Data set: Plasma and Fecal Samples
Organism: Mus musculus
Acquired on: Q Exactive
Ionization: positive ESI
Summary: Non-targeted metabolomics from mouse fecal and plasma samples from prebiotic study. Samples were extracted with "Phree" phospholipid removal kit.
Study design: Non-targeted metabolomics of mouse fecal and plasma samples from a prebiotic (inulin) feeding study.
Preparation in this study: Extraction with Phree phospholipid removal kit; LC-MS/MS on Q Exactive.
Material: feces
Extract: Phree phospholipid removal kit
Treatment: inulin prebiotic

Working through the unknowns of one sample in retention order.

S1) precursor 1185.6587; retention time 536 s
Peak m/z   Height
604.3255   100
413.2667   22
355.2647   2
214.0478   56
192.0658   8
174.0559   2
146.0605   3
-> Ion formula C68H94N2NaO14+; adduct and structure open. Another ion of the same compound would help confirm this. Some main peaks are unassigned, so the spectrum may be mixed.

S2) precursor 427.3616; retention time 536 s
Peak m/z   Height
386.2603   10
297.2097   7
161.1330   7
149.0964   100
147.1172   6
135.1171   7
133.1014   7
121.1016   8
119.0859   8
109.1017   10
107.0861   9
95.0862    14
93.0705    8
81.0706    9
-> Small ions: 161.1330 C12H17+, 147.1172 C11H15+, 135.1171 C10H15+, 133.1014 C10H13+, 121.1016 C9H13+, 119.0859 C9H11+, 109.1017 C8H13+, 107.0861 C8H11+, 95.0862 C7H11+, 93.0705 C7H9+, 81.0706 C6H9+. Ranked ion formulas (unconfirmed): C26H51O2S+ 0.13.

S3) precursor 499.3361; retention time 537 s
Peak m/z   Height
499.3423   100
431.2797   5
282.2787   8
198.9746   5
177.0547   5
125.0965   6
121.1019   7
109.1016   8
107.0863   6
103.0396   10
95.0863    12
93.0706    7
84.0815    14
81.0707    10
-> Small ions: 125.0965 C8H13O+, 121.1019 C9H13+, 109.1016 C8H13+, 107.0863 C8H11+, 103.0396 C4H7O3+, 95.0863 C7H11+, 93.0706 C7H9+, 84.0815 C5H10N+, 81.0707 C6H9+. Possible markers: 84.0815 (lysine or pipecolate immonium).

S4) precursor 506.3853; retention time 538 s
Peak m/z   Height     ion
470.3637   100        C30H48NO3+ (2 H2O lost)
339.2687   37
321.2580   29
229.1593   8          C16H21O+
215.1798   13         C16H23+
214.1442   8          C11H20NO3+
211.1483   9          C16H19+
161.1327   8          C12H17+
159.1170   7          C12H15+
147.1170   8          C11H15+
135.1171   8          C10H15+
132.1022   72         C6H14NO2+
107.0860   8          C8H11+
86.0971    47         C5H12N+
-> [M+H]+ of C30H51NO5; probably leucinodeoxycholic acid, CC(C)CC(NC(=O)CCC(C)C1CCC2C3CCC4CC(O)CCC4(C)C3CC(O)C12C)C(=O)O or a near isomer. Likely class: Steroids and steroid derivatives. Confidence 0.74.
Chance of each structure for C30H51NO5 [M+H]+: leucinodeoxycholic acid, CC(C)CC(NC(=O)CCC(C)C1CCC2C3CCC4CC(O)CCC4(C)C3CC(O)C12C)C(=O)O: 74%; Ile-DCA, CCC(C)C(NC(=O)CCC(C)C1CCC2C3CCC4CC(O)CCC4(C)C3CC(O)C12C)C(=O)O: 3%; other: 23%

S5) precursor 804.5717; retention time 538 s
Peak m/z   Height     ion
302.3054   3
284.2952   2
189.1125   6          C9H17O4+
175.1331   4          C9H19O3+
131.0706   100        C6H11O3+
117.0915   12         C6H13O2+
103.0759   14         C5H11O2+
-> Ion C39H82NO15+, likely [M+NH4]+ of C39H78O15; structure open. Confidence 0.77.
Chance of each structure for C39H78O15 [M+NH4]+: CC(O)COC(C)COC(C)COC(C)COC(C)COC(C)COC(C)COC(C)COC(C)COC(C)COC(C)COC(C)COC(C)C(=O)O (in silico): 7%; CC(O)COC(C)COC(C)COC(C)COC(C)COC(C)COC(C)COC(C)COC(C)COC(C)COC(C)COC(C)COCCC(=O)O: 6%; other: 87%

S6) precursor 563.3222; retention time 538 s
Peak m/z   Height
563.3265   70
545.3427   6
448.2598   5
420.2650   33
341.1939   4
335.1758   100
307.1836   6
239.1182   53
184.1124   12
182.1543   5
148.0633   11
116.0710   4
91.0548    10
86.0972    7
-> Small ions: 91.0548 C7H7+, 86.0972 C5H12N+.

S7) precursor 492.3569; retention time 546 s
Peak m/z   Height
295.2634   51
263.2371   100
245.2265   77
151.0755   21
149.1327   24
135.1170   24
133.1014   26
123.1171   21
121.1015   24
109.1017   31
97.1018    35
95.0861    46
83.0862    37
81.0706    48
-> Small ions: 149.1327 C11H17+, 135.1170 C10H15+, 133.1014 C10H13+, 123.1171 C9H15+, 121.1015 C9H13+, 109.1017 C8H13+, 97.1018 C7H13+, 95.0861 C7H11+, 83.0862 C6H11+, 81.0706 C6H9+.

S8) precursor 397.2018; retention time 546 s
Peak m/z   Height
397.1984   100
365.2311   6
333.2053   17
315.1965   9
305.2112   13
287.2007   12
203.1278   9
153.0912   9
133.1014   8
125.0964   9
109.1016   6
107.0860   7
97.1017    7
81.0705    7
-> Ranked ion formulas (unconfirmed): C24H29O5+ 0.80. If C24H29O5+: assigned ions: 315.1965 C20H27O3+, 203.1278 C10H19O4+, 153.0912 C9H13O2+, 133.1014 C10H13+, 125.0964 C8H13O+, 109.1016 C8H13+, 107.0860 C8H11+, 97.1017 C7H13+, 81.0705 C6H9+.

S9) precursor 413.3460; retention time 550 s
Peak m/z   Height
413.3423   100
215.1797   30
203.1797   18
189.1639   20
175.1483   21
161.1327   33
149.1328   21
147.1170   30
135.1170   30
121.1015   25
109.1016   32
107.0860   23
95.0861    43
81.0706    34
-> Small ions: 161.1327 C12H17+, 149.1328 C11H17+, 147.1170 C11H15+, 135.1170 C10H15+, 121.1015 C9H13+, 109.1016 C8H13+, 107.0860 C8H11+, 95.0861 C7H11+, 81.0706 C6H9+.

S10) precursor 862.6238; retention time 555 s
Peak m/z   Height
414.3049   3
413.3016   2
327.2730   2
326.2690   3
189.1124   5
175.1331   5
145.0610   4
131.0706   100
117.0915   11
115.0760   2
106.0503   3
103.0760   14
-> Small ions: 131.0706 C6H11O3+, 117.0915 C6H13O2+, 103.0760 C5H11O2+.

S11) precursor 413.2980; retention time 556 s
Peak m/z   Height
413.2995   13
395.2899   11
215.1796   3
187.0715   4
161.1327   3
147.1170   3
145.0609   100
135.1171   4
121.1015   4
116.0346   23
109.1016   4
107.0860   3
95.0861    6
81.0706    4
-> Small ions: 145.0609 C5H9N2O3+, 116.0346 C4H6NO3+, 95.0861 C7H11+.

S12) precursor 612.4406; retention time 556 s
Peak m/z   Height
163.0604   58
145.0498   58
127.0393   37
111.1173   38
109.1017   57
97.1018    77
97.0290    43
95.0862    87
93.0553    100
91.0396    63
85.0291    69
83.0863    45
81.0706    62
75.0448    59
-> Small ions: 127.0393 C6H7O3+, 111.1173 C8H15+, 109.1017 C8H13+, 97.1018 C7H13+, 97.0290 C5H5O2+, 95.0862 C7H11+, 93.0553 C3H9O3+, 91.0396 C3H7O3+, 85.0291 C4H5O2+, 83.0863 C6H11+, 81.0706 C6H9+, 75.0448 C3H7O2+. Ranked ion formulas (unconfirmed): C34H63NO6P+ 0.26.

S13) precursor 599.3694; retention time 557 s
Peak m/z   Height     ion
357.2795   9          C24H37O2+
208.0608   100        C10H10NO4+
190.0502   35         C10H8NO3+
162.0552   68         C9H8NO2+
147.1170   2
135.1175   3
121.1016   2
119.0860   2
109.1016   2
107.0861   3
95.0863    4
81.0706    4
-> Tentative composition C34H51N2O7+. Confidence 0.64.

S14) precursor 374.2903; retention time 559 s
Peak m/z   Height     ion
307.2269   42         C19H31O3+ (CH9NO2 lost)
289.2163   24         C19H29O2+ (CH11NO3 lost)
279.2321   12         C18H31O2+ (C2H9NO3 lost)
275.2008   100        C18H27O2+ (C2H13NO3 lost)
257.1902   17         C18H25O+ (C2H15NO4 lost)
239.1796   11
173.1324   10         C13H17+
159.1170   10         C12H15+
149.0963   13         C10H13O+
145.1013   10         C11H13+
133.1014   13         C10H13+
121.1016   11         C9H13+
95.0861    14         C7H11+
81.0706    15         C6H9+
-> Ion C20H40NO5+, likely [M+NH4]+ of C20H36O5; structure open. Confidence 0.78.

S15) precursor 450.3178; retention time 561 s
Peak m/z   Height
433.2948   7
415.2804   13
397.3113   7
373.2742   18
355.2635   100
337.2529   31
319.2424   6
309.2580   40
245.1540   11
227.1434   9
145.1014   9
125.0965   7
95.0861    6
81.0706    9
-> Neutral losses: H2O + NH3 to 415.2804. Small ions: 145.1014 C11H13+, 125.0965 C8H13O+, 95.0861 C7H11+, 81.0706 C6H9+.

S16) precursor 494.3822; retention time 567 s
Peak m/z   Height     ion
441.3385   11         C29H45O3+ (2 H2O + NH3 lost)
433.3300   34         C27H45O4+ (C2H7NO lost)
401.3056   78         C26H41O3+ (C3H11NO2 lost)
383.2947   8          C26H39O2+ (C3H13NO3 lost)
378.2255   17
179.0705   6          C10H11O3+
177.0913   27         C11H13O2+
163.0756   37         C10H11O2+
155.0104   6
137.0600   100        C8H9O2+
109.1017   4          C8H13+
95.0862    8          C7H11+
93.0705    5          C7H9+
81.0706    7          C6H9+
-> Tentative composition C29H52NO5+. Confidence 0.50.

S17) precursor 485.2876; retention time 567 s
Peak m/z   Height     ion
449.2665   6          C22H42O7P+ (2 H2O lost)
313.2740   100        C19H37O3+ (C3H9O6P lost)
281.1585   4
225.0954   22
224.0920   35
188.0707   4
180.0657   6
155.0106   13         C3H8O5P+
109.1016   7          C8H13+
98.9847    6          H4O4P+
95.0861    10         C7H11+
85.1019    6          C6H13+
83.0862    5          C6H11+
81.0706    9          C6H9+
-> A weak lead: LPG 16:0, C22H45O9P, [M+H]+. Confidence 0.66.

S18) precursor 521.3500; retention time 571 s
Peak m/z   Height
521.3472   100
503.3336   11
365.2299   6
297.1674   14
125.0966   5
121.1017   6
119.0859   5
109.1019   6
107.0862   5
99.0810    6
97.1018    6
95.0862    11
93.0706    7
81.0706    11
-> Small ions: 125.0966 C8H13O+, 121.1017 C9H13+, 119.0859 C9H11+, 109.1019 C8H13+, 107.0862 C8H11+, 99.0810 C6H11O+, 97.1018 C7H13+, 95.0862 C7H11+, 93.0706 C7H9+, 81.0706 C6H9+.

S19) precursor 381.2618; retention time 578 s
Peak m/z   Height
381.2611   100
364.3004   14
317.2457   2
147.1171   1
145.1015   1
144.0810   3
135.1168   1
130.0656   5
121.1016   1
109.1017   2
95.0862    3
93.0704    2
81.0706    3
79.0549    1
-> Tentative composition C20H38NaO5+. Another ion of the same compound would help confirm this.

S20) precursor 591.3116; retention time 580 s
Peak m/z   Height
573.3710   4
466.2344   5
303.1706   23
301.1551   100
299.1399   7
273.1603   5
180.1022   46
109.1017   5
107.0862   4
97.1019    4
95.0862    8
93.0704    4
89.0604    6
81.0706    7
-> Small ions: 95.0862 C7H11+, 89.0604 C4H9O2+, 81.0706 C6H9+.

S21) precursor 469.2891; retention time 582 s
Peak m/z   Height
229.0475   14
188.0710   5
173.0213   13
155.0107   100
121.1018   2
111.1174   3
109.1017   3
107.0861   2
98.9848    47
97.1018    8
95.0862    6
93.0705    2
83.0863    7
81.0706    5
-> Small ions: 97.1018 C7H13+, 95.0862 C7H11+, 83.0863 C6H11+, 81.0706 C6H9+.

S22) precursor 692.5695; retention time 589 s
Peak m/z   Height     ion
329.2690   23         C19H37O4+
311.2584   15         C19H35O3+
297.2427   44         C18H33O3+
279.2322   100        C18H31O2+
261.2216   30         C18H29O+
243.2112   13         C18H27+
161.1327   9          C12H17+
147.1171   9          C11H15+
135.1171   9          C10H15+
123.1172   14         C9H15+
121.1016   11         C9H13+
109.1017   21         C8H13+
95.0861    27         C7H11+
81.0697    24         C6H9+
-> Tentative composition C38H78NO9+. Confidence 0.50.

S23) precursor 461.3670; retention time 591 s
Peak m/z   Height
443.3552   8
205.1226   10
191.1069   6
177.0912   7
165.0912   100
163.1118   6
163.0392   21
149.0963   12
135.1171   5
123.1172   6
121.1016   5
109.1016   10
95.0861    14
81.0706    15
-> Ranked ion formulas (unconfirmed): C26H53O4S+ 0.67. The first would be C26H52O4S as [M+H]+. If C26H53O4S+: fragments: 443.3552 C26H51O3S+, 165.0912 C10H13O2+, 163.1118 C11H15O+, 149.0963 C10H13O+, 135.1171 C10H15+, 123.1172 C9H15+, 121.1016 C9H13+, 109.1016 C8H13+, 95.0861 C7H11+, 81.0706 C6H9+.

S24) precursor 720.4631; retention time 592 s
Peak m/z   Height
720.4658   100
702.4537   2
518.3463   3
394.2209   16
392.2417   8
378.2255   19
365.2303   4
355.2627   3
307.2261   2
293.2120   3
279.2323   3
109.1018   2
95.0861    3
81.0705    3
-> Neutral losses: H2O to 702.4537. Small ions: 109.1018 C8H13+, 95.0861 C7H11+, 81.0705 C6H9+. Ranked ion formulas (unconfirmed): C38H67NNaO10+ 0.16.

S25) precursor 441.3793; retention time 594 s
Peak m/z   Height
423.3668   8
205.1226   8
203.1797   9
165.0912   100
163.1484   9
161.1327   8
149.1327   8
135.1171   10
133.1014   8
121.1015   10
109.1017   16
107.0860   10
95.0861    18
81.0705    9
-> Small ions: 163.1484 C12H19+, 161.1327 C12H17+, 149.1327 C11H17+, 135.1171 C10H15+, 133.1014 C10H13+, 121.1015 C9H13+, 109.1017 C8H13+, 107.0860 C8H11+, 95.0861 C7H11+, 81.0705 C6H9+.

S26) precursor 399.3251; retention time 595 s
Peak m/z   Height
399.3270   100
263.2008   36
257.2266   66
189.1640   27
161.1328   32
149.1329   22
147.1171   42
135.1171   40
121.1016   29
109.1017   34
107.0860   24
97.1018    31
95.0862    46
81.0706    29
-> Small ions: 161.1328 C12H17+, 149.1329 C11H17+, 147.1171 C11H15+, 135.1171 C10H15+, 121.1016 C9H13+, 109.1017 C8H13+, 107.0860 C8H11+, 97.1018 C7H13+, 95.0862 C7H11+, 81.0706 C6H9+.

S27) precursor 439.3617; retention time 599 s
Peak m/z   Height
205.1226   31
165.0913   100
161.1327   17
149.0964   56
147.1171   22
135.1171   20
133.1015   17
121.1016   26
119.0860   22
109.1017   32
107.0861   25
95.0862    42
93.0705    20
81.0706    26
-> Small ions: 161.1327 C12H17+, 147.1171 C11H15+, 135.1171 C10H15+, 133.1015 C10H13+, 121.1016 C9H13+, 119.0860 C9H11+, 109.1017 C8H13+, 107.0861 C8H11+, 95.0862 C7H11+, 93.0705 C7H9+, 81.0706 C6H9+. Ranked ion formulas (unconfirmed): C27H51O2S+ 0.37.

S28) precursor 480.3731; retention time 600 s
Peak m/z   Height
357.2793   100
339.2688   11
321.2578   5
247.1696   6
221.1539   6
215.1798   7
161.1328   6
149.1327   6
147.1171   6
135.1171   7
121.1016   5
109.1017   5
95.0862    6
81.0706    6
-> Small ions: 161.1328 C12H17+, 149.1327 C11H17+, 147.1171 C11H15+, 135.1171 C10H15+, 95.0862 C7H11+, 81.0706 C6H9+.

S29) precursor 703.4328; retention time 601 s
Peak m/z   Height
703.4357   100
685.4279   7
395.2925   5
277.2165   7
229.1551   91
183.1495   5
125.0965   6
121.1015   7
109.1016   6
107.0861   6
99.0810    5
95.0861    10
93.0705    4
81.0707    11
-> Small ions: 125.0965 C8H13O+, 121.1015 C9H13+, 109.1016 C8H13+, 107.0861 C8H11+, 99.0810 C6H11O+, 95.0861 C7H11+, 81.0707 C6H9+.
